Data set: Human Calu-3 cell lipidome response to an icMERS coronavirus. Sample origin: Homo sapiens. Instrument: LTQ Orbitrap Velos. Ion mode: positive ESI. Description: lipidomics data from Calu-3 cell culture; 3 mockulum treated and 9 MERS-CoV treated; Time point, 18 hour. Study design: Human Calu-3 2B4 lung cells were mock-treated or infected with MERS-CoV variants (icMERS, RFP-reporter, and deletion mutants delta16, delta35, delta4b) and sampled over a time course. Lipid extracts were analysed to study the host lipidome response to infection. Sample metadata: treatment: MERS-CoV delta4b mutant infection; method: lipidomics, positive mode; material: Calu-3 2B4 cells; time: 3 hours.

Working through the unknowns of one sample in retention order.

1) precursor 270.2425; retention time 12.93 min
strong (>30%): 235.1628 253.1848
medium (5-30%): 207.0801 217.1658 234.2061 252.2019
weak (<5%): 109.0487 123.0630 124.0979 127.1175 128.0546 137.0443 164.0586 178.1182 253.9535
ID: The ion is C16H32NO2+. A better scan would help confirm this. Some main peaks are unassigned, so the spectrum may be mixed.

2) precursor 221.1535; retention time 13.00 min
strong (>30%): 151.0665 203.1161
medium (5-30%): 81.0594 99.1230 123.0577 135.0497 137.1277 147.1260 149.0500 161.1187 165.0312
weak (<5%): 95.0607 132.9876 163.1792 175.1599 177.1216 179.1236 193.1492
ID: The ion is C14H21O2+. A better scan would help confirm this.

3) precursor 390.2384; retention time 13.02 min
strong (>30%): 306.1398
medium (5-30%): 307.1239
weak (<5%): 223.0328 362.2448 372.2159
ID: The ion is C21H32N3O4+. A better scan would help confirm this. Some main peaks are unassigned, so the spectrum may be mixed.

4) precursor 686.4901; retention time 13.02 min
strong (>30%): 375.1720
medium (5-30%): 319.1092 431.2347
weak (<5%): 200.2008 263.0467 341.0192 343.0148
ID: Ranked ion formulas (unconfirmed): C41H69NO5P+ 0.38. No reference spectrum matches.

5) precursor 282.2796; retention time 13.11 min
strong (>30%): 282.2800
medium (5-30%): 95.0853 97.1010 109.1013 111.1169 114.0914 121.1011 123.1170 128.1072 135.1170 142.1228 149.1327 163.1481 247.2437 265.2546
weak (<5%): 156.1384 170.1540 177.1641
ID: Precursor loses H2O + NH3 to 247.2437. Fragment formulas: 149.1327 C11H17+, 135.1170 C10H15+, 114.0914 C6H12NO+, 97.1010 C7H13+. The ion is C18H36NO+. (p = 0.97)

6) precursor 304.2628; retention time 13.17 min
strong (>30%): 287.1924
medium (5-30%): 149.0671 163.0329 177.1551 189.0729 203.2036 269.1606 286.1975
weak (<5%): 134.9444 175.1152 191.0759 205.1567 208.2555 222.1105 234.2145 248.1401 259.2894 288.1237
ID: The ion is C20H34NO+. A better scan would help confirm this. Some main peaks are unassigned, so the spectrum may be mixed.

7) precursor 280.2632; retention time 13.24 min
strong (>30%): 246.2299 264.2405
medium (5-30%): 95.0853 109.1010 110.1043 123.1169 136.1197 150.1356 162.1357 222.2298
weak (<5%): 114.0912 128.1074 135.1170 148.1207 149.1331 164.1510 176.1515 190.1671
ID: The ion is C18H34NO+. A better scan would help confirm this. Some main peaks are unassigned, so the spectrum may be mixed.

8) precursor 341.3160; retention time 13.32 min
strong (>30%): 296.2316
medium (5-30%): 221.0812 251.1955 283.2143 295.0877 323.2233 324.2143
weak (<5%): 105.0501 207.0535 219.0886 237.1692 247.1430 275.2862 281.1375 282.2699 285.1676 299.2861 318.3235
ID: Ion formula probably C20H41N2O2+. A better scan would help confirm this. Some main peaks are unassigned, so the spectrum may be mixed.

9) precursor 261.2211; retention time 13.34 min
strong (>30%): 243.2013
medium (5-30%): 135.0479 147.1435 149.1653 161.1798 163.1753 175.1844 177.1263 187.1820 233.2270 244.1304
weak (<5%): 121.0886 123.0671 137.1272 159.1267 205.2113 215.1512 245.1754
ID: Precursor loses CO to 233.2270. The ion is C18H29O+. A better scan would help confirm this. Some main peaks are unassigned, so the spectrum may be mixed.

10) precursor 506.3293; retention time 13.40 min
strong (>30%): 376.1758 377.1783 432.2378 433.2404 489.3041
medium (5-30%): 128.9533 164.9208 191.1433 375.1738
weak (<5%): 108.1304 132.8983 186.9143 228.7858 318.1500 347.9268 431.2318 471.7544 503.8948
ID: Precursor loses NH3 to 489.3041. Ranked ion formulas (unconfirmed): C29H48NO4S+ 0.48; C32H45ClN3+ 0.11. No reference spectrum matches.

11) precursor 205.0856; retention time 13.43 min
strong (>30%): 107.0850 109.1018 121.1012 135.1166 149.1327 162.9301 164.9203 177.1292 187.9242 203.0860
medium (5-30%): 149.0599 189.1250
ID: The ion is C12H13O3+. A better scan would help confirm this.

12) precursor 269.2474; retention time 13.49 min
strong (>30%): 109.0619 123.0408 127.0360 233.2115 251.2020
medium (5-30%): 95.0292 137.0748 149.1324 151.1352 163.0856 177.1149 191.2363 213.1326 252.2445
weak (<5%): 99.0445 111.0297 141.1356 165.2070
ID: The ion is C17H33O2+. A better scan would help confirm this. Some main peaks are unassigned, so the spectrum may be mixed.

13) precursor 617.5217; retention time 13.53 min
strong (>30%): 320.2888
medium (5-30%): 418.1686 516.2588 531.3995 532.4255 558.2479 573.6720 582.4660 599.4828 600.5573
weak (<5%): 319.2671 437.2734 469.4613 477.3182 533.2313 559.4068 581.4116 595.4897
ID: Ion formula probably C36H70N2NaO4+. This ion alone may not settle the call. Some main peaks are unassigned, so the spectrum may be mixed.

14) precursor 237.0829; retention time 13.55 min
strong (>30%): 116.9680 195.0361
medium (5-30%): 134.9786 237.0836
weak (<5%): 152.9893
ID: Probably not a sample metabolite as such: calcium adduct ion, CaC8H21O3S+. (p = 0.93)

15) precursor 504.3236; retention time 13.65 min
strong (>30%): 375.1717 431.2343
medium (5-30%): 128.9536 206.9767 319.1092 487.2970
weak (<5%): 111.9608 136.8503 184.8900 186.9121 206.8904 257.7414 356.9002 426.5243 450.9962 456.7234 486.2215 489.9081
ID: Precursor loses NH3 to 487.2970. Peaks explained: 487.2970 C29H44O4P+, 431.2343 C25H36O4P+, 375.1717 C21H28O4P+, 319.1092 C17H20O4P+. Ion formula probably C29H47NO4P+. (p = 0.59).
Ranked candidates for C29H43O4P [M+NH4]+: CC(C)(C)c1cc2c(c(C(C)(C)C)c1)OP(=O)(O)Oc1c(cc(C(C)(C)C)cc1C(C)(C)C)C2 (47%) | other (53%)

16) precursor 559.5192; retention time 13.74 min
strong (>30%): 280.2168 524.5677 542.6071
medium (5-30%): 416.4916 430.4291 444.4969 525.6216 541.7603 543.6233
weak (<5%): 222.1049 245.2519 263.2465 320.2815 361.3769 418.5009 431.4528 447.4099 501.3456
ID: Ion formula probably C36H67N2O2+. A better scan would help confirm this. Some main peaks are unassigned, so the spectrum may be mixed.

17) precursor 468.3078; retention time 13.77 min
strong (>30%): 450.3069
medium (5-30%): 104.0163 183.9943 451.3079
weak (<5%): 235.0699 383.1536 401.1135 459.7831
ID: Ion formula probably C22H47NO7P+. Some main peaks are unassigned, so the spectrum may be mixed.

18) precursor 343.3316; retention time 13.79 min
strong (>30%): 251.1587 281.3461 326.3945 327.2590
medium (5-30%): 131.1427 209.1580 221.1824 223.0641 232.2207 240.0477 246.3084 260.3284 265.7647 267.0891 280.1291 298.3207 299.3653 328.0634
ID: Ion formula probably C20H43N2O2+. Some main peaks are unassigned, so the spectrum may be mixed.

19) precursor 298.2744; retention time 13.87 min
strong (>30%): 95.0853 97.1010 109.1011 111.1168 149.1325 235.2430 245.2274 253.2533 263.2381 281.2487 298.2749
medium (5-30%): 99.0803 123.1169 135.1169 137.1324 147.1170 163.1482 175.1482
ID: Precursor loses NH3 to 281.2487, H2O + NH3 to 263.2381, CH3NO to 253.2533. Fragments: 263.2381 C18H31O+, 253.2533 C17H33O+, 97.1010 C7H13+, 95.0853 C7H11+. The ion is C18H36NO2+. (p = 0.98)

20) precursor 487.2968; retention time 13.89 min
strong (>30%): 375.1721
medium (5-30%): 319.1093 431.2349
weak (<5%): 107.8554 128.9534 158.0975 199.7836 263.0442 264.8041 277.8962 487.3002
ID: Precursor loses C4H8 to 431.2349. Tentatively CC(C)(C)c1cc2c(c(C(C)(C)C)c1)OP(=O)(O)Oc1c(cc(C(C)(C)C)cc1C(C)(C)C)C2 (C29H43O4P, [M+H]+). (p = 0.53).
Ranked candidates for C29H43O4P [M+H]+: CC(C)(C)c1cc2c(c(C(C)(C)C)c1)OP(=O)(O)Oc1c(cc(C(C)(C)C)cc1C(C)(C)C)C2 (53%) | CC(C)(C)c1ccc2c(C(C)(C)C)c1Cc1c(C(C)(C)C)ccc(c1C(C)(C)C)OP(=O)(O)O2 (4%) | COP1(=O)Oc2c(cc(C(C)(C)C)cc2C(C)(C)C)-c2cc(C(C)(C)C)cc(C(C)(C)C)c2O1 (4%) | CC(C)(C)c1cc2c(c(C(C)(C)C)c1)Cc1c(cc(C(C)(C)C)cc1C(C)(C)C)OP(=O)(O)O2 (4%) | other (35%)

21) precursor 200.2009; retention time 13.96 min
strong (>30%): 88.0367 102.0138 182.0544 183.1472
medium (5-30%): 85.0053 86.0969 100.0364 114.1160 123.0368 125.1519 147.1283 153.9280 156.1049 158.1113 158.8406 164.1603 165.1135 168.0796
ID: Ion formula probably C12H26NO+.

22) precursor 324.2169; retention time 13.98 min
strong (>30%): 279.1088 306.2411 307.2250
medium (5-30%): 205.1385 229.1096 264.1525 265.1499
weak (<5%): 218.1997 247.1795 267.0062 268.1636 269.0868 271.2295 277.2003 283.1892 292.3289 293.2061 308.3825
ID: Ion formula probably C18H30NO4+. Some main peaks are unassigned, so the spectrum may be mixed.

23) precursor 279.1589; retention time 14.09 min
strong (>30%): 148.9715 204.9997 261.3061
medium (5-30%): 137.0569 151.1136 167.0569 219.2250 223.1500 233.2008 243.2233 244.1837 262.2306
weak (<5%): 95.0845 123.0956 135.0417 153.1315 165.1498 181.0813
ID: The ion is C16H23O4+. A better scan would help confirm this. Some main peaks are unassigned, so the spectrum may be mixed.

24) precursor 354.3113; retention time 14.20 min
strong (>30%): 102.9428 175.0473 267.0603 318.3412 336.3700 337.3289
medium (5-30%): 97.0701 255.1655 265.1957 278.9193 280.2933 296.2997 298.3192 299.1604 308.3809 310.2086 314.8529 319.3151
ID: Likely siloxane background ion. A better scan would help confirm this. (p = 0.93)

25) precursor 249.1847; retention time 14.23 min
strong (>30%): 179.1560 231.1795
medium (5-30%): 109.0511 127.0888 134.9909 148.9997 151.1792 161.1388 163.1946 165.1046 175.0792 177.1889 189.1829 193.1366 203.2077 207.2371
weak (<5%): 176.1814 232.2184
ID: Ion formula probably C16H25O2+. A better scan would help confirm this. Some main peaks are unassigned, so the spectrum may be mixed.
